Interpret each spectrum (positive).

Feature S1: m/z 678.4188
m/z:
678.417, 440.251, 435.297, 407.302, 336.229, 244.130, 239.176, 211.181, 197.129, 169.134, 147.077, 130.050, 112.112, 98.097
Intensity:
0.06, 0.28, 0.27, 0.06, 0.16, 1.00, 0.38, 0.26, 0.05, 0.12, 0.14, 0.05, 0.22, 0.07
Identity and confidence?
Tentative composition C33H56N7O8+. RT 430 s.
Peak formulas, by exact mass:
98.097 C6H12N+
112.112 C7H14N+
130.050 C5H8NO3+
147.077 C5H11N2O3+
169.134 C9H17N2O+
197.129 C10H17N2O2+
211.181 C12H23N2O+
239.176 C13H23N2O2+
336.229 C18H30N3O3+
440.251 C20H34N5O6+
678.417 precursor

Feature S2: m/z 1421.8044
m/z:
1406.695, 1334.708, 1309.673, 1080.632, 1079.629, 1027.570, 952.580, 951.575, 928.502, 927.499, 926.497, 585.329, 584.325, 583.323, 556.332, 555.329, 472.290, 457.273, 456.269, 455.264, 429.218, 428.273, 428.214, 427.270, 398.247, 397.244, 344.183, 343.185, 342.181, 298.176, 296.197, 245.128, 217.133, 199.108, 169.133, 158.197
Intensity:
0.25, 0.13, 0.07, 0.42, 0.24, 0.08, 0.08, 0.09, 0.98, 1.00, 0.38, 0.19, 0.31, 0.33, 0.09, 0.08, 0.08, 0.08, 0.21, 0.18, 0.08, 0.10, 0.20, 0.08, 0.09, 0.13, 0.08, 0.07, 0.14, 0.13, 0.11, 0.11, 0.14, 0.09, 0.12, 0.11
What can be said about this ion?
Small ions: 169.133 C9H17N2O+. RT 433 s.

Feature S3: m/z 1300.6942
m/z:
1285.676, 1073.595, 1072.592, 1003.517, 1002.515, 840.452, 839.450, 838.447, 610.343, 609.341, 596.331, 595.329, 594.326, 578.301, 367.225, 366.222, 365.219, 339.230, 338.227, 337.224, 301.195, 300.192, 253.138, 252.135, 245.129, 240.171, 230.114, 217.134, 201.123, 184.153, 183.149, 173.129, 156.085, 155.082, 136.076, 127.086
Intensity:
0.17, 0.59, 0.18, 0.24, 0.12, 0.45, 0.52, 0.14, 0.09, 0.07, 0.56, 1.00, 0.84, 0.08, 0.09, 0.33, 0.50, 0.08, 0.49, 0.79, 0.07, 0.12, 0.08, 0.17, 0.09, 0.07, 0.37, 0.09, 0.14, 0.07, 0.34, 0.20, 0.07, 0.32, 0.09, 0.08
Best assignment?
Small ions: 173.129 C8H17N2O2+, 155.082 C7H11N2O2+, 136.076 C8H10NO+, 127.086 C6H11N2O+. RT 434 s.

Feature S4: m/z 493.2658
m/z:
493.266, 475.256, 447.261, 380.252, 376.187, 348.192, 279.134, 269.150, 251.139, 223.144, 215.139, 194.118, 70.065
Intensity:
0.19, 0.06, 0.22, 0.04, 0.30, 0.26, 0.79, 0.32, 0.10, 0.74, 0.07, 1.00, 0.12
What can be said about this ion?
Likely formula C24H36N4O7 ([M+H]+, ion C24H37N4O7+). RT 434 s.
Peak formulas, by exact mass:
70.065 C4H8N+
194.118 C11H16NO2+
215.139 C10H19N2O3+
223.144 C12H19N2O2+
251.139 C13H19N2O3+
269.150 C13H21N2O4+
279.134 C14H19N2O4+
348.192 C18H26N3O4+
447.261 C23H35N4O5+ loss of CH2O2
493.266 precursor

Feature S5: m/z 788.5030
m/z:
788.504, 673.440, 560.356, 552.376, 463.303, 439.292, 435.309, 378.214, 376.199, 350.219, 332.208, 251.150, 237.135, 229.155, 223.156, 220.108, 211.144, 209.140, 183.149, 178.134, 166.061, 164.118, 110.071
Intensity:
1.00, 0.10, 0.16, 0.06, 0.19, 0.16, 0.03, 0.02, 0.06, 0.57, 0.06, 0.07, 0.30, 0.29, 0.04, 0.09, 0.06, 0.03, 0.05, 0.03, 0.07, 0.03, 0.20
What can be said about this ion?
Small ions: 164.118 C9H14N3+, 110.071 C5H8N3+. RT 435 s.

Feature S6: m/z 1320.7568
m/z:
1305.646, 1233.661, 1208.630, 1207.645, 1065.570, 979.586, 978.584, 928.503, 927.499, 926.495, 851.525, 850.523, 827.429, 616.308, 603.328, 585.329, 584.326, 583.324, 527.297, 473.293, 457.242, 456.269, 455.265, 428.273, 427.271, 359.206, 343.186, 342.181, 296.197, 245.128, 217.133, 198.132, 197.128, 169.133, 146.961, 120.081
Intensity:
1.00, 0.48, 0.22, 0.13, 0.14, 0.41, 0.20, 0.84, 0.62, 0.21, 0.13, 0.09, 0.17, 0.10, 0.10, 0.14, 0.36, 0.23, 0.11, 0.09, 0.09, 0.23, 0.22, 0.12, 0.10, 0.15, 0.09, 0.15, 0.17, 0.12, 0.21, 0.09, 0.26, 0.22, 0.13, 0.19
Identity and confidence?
Small ions: 169.133 C9H17N2O+, 120.081 C8H10N+. RT 435 s.

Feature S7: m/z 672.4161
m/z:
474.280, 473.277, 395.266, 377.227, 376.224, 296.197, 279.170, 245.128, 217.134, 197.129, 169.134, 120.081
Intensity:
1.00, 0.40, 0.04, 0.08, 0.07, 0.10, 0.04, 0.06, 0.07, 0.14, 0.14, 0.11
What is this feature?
Tentative composition C35H55N6O7+. What was isolated is the M+1 isotope of that ion. RT 435 s.

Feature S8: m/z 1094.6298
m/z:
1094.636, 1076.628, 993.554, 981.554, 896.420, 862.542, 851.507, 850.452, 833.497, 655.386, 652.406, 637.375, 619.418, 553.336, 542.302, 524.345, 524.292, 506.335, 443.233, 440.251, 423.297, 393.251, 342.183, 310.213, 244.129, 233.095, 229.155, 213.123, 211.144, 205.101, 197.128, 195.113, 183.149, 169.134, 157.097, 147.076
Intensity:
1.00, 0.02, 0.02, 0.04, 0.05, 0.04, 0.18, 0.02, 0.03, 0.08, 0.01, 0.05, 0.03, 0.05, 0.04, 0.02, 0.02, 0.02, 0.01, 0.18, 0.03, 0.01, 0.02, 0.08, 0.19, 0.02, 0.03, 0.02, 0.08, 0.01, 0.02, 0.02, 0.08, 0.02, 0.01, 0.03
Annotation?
Small ions: 169.134 C9H17N2O+, 157.097 C7H13N2O2+, 147.076 C5H11N2O3+. RT 436 s.

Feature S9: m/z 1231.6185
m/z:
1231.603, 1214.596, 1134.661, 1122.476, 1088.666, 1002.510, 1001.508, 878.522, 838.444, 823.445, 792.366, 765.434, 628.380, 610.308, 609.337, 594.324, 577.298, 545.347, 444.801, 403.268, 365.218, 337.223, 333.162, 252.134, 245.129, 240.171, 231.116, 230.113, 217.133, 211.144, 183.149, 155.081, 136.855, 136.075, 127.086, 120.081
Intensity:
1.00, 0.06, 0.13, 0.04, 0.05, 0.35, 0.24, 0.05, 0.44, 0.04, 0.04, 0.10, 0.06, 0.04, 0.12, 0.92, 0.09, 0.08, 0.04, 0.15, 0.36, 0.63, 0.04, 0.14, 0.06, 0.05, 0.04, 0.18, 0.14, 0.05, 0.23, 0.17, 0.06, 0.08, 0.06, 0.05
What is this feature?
Small ions: 155.081 C7H11N2O2+, 136.075 C8H10NO+, 127.086 C6H11N2O+, 120.081 C8H10N+. RT 437 s.

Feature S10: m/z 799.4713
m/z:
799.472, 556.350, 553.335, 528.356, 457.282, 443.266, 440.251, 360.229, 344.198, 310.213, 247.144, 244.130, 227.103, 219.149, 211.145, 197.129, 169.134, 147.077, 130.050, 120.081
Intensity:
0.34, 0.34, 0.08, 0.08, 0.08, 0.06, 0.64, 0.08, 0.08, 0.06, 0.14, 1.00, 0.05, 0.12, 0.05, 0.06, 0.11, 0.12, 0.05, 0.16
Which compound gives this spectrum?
Small ions: 169.134 C9H17N2O+, 147.077 C5H11N2O3+, 120.081 C8H10N+. RT 438 s.

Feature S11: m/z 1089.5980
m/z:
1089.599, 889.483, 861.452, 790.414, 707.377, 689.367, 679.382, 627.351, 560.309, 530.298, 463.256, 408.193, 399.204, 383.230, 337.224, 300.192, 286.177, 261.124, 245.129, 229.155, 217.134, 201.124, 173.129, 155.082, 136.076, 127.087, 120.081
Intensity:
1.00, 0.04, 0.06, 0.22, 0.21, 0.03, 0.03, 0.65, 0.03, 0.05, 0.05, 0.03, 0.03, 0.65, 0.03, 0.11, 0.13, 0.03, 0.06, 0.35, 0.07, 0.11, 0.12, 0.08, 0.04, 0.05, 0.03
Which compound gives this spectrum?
Tentatively CCC(C)C(NC(=O)C1CCCN1C(=O)CNC(=O)C1CCCN1C(=O)C(Cc1ccccc1)NC(=O)C1CCCN1C(=O)C(Cc1ccc(O)cc1)NC(=O)C(NC(=O)C(CC(C)C)NC(=O)C(N)CO)C(C)C)C(=O)O or a related isomer (C55H80N10O13, [M+H]+). RT 438 s.
Peak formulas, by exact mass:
120.081 C8H10N+
127.087 C6H11N2O+
136.076 C8H10NO+
155.082 C7H11N2O2+
173.129 C8H17N2O2+
201.124 C9H17N2O3+
217.134 C13H17N2O+
229.155 C11H21N2O3+
245.129 C14H17N2O2+
261.124 C14H17N2O3+
337.224 C17H29N4O3+
1089.599 precursor

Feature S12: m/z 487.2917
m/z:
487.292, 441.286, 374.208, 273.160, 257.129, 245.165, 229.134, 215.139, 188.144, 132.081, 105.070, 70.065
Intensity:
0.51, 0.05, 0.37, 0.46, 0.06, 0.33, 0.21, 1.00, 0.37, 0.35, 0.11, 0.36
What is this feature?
Likely formula C26H38N4O5 ([M+H]+, ion C26H39N4O5+). RT 440 s.
Peak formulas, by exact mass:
70.065 C4H8N+
105.070 C8H9+
132.081 C9H10N+
188.144 C13H18N+
215.139 C10H19N2O3+
229.134 C14H17N2O+
245.165 C15H21N2O+
257.129 C15H17N2O2+
273.160 C16H21N2O2+
441.286 C25H37N4O3+ loss of CH2O2
487.292 precursor

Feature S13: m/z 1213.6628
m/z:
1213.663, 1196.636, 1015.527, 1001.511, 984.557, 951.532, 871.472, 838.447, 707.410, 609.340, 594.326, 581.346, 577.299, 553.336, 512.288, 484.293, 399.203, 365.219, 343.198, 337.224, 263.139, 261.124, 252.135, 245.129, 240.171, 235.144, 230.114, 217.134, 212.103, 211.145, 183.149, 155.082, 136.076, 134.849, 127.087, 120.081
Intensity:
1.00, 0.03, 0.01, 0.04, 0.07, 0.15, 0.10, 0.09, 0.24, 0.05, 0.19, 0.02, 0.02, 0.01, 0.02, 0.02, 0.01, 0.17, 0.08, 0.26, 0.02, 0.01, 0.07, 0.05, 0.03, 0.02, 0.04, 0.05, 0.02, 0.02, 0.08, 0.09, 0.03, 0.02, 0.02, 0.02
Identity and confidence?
Tentatively CCC(C)C(NC(=O)C1CCCN1C(=O)CNC(=O)C1CCCN1C(=O)C(Cc1ccccc1)NC(=O)C1CCCN1C(=O)C(Cc1ccc(O)cc1)NC(=O)C(NC(=O)C(N)CC(C)C)C(C)C)C(=O)N1CCCC1C(=O)NC(CC(N)=O)C(=O)O or a related isomer (C61H88N12O14, [M+H]+). RT 440 s.
Peak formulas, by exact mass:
120.081 C8H10N+
127.087 C6H11N2O+
136.076 C8H10NO+
155.082 C7H11N2O2+
183.149 C10H19N2O+
211.145 C11H19N2O2+
212.103 C9H14N3O3+
217.134 C13H17N2O+
235.144 C13H19N2O2+
240.171 C12H22N3O2+
245.129 C14H17N2O2+
252.135 C12H18N3O3+
263.139 C14H19N2O3+
337.224 C17H29N4O3+
484.293 C27H34N9+
512.288 C28H34N9O+
1196.636 C61H86N11O14+ loss of NH3
1213.663 precursor

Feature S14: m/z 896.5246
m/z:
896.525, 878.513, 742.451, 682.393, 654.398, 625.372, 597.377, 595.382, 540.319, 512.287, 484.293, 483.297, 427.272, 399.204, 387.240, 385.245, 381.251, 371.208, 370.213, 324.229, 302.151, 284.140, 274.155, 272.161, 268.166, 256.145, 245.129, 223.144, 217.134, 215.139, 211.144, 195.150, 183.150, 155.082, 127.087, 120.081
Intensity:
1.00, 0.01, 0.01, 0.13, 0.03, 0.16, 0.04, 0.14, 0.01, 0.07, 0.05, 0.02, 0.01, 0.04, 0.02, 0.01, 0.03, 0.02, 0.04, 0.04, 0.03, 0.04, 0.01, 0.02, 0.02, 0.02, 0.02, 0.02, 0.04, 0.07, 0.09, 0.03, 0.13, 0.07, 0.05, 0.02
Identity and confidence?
Small ions: 155.082 C7H11N2O2+, 127.087 C6H11N2O+, 120.081 C8H10N+. RT 442 s.

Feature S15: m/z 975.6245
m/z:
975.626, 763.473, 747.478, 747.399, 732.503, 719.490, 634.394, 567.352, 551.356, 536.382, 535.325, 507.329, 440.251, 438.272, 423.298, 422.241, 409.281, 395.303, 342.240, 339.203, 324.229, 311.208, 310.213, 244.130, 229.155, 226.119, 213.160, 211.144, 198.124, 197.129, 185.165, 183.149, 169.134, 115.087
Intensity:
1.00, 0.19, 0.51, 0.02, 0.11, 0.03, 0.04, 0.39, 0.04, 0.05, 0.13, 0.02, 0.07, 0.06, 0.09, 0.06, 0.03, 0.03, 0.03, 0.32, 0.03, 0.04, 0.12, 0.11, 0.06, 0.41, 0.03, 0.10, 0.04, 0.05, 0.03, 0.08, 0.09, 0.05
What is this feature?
Small ions: 169.134 C9H17N2O+, 115.087 C5H11N2O+. RT 443 s.

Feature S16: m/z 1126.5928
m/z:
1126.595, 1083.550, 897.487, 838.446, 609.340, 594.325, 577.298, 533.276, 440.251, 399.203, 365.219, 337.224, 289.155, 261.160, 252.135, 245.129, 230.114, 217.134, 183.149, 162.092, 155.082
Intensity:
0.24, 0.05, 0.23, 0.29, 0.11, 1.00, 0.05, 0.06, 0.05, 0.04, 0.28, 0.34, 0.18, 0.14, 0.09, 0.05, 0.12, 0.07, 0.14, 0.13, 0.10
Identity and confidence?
Tentative composition C57H80N11O13+. RT 444 s.
Peak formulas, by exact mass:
155.082 C7H11N2O2+
162.092 C10H12NO+
183.149 C10H19N2O+
217.134 C13H17N2O+
245.129 C14H17N2O2+
252.135 C12H18N3O3+
261.160 C15H21N2O2+
289.155 C16H21N2O3+
337.224 C17H29N4O3+
1083.550 C55H75N10O13+ loss of C2H5N
1126.595 precursor

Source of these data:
Mass spectrometer: Orbitrap Fusion Lumos
Preparation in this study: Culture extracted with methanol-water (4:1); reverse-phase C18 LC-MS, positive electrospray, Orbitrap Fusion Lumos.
Run type: pooled QC
Method: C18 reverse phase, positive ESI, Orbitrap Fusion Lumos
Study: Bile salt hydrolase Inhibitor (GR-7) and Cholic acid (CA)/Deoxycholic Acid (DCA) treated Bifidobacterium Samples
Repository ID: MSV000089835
